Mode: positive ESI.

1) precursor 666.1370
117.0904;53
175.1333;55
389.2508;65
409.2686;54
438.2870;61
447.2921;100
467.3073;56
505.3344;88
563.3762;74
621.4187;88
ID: No confident match or formula. Eluted at 11.1 min.

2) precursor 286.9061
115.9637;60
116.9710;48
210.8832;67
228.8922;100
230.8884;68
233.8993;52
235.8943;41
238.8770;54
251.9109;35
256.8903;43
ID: Likely inorganic or metal-containing ion. Eluted at 11.2 min.

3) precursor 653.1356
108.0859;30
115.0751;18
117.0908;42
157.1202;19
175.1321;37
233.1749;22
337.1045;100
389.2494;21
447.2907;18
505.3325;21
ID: No annotation. Eluted at 11.3 min.

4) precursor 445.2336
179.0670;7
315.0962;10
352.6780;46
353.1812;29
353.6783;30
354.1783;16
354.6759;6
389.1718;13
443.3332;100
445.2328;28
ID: Losses from the precursor: C4H8 to 389.1718. Tentative composition C20H39NaO7P+. This scan alone may not settle the call. Much of the strong signal is not assigned to this ion. Eluted at 11.3 min.

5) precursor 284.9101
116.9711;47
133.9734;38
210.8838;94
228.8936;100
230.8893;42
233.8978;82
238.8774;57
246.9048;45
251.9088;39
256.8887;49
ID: Likely inorganic or metal-containing ion. Eluted at 11.5 min.

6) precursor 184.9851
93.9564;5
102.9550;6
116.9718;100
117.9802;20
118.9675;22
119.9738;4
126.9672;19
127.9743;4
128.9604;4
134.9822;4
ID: Likely inorganic or metal-containing ion. Eluted at 11.8 min.

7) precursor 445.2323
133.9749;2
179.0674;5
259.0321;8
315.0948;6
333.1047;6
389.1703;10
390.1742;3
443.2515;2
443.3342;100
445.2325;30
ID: Peaks explained: 389.1703 C16H31NaO7P+, 259.0321 C8H13NaO6P+. Tentative composition C20H39NaO7P+. Much of the strong signal is not assigned to this ion. Eluted at 11.8 min.

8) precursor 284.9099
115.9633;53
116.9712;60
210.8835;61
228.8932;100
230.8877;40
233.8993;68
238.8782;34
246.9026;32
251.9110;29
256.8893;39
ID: Likely inorganic or metal-containing ion. Eluted at 11.9 min.

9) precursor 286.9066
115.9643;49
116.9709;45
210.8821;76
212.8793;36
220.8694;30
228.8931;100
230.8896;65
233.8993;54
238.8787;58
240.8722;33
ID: Likely inorganic or metal-containing ion. Eluted at 12.0 min.

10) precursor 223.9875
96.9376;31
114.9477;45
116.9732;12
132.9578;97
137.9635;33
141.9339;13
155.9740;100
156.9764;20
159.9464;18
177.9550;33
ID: Likely inorganic or metal-containing ion. Eluted at 12.1 min.

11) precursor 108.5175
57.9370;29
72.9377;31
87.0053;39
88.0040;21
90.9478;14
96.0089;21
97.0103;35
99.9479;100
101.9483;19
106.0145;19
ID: Likely inorganic or metal-containing ion. This scan alone may not settle the call. Eluted at 12.2 min.

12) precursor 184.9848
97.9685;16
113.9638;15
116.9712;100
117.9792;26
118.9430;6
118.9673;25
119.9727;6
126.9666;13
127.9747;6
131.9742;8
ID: Likely inorganic or metal-containing ion. Eluted at 12.2 min.

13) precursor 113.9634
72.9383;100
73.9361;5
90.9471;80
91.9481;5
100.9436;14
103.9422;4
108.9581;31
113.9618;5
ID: Likely inorganic or metal-containing ion. Eluted at 12.3 min.

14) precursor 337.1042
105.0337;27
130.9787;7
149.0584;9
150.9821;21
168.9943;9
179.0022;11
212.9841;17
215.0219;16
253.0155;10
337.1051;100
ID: Tentative composition C18H18NaO5+. This scan alone may not settle the call. Eluted at 12.4 min.

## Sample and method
Organism or sample type: Homo sapiens
Instrument: maXis
Preparation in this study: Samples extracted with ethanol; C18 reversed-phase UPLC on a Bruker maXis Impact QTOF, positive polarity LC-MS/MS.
Method: C18 RP-UPLC maXis Impact positive mode
Material: feces
Clinical group: healthy late preterm infant
